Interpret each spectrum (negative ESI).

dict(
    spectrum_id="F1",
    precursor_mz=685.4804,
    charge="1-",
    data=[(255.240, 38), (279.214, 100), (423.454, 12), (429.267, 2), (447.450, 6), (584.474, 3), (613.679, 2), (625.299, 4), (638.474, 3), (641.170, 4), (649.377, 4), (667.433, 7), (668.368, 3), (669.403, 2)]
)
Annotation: Tentative composition C38H70O8P-. This scan alone may not settle the call. RT = 95.5 min CE 35.

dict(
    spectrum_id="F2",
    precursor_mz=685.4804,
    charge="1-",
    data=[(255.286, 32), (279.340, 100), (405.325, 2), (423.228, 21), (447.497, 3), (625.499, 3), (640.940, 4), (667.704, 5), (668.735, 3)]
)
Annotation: Tentative composition C38H70O8P-. This scan alone may not settle the call. Much of the strong signal is not assigned to this ion. RT = 95.4 min CE 35.

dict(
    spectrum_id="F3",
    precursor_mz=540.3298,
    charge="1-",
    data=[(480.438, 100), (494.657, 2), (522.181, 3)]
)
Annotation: Tentative composition C25H51NO9P-. This scan alone may not settle the call. Much of the strong signal is not assigned to this ion. RT = 95.5 min CE 35.

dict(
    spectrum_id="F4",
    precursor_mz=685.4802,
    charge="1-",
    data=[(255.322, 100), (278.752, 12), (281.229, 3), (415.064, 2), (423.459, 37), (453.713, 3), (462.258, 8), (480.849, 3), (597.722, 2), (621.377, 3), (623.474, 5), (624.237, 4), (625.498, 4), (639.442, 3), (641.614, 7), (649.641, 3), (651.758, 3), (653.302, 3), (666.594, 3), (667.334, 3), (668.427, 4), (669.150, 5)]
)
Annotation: Tentative composition C38H70O8P-. This scan alone may not settle the call. Much of the strong signal is not assigned to this ion. RT = 95.5 min CE 35.

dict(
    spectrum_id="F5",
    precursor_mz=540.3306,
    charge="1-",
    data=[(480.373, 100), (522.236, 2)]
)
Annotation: Tentative composition C25H51NO9P-. Much of the strong signal is not assigned to this ion. RT = 95.4 min CE 35.

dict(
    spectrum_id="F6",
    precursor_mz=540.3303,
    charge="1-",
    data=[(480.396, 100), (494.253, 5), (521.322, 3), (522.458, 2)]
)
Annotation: Tentative composition C25H51NO9P-. This scan alone may not settle the call. Much of the strong signal is not assigned to this ion. RT = 95.6 min CE 35.

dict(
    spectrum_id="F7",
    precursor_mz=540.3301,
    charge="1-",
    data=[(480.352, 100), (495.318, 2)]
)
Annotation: Tentative composition C25H51NO9P-. This scan alone may not settle the call. RT = 95.3 min CE 35.

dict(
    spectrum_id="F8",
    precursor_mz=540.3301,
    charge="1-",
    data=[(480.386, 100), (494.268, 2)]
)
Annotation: Tentative composition C25H51NO9P-. Much of the strong signal is not assigned to this ion. RT = 95.2 min CE 35.

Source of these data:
Listed for the study as a whole: Petroselinum crispum, blank sample
MS platform: LTQ-FT (Thermo Fisher Scientific)
Sample: treatment: cultivation shelf grown; organism: Petroselinum crispum; tissue: root; cultivar: Paramount
Project: LC-MS analysis of parsley
Repository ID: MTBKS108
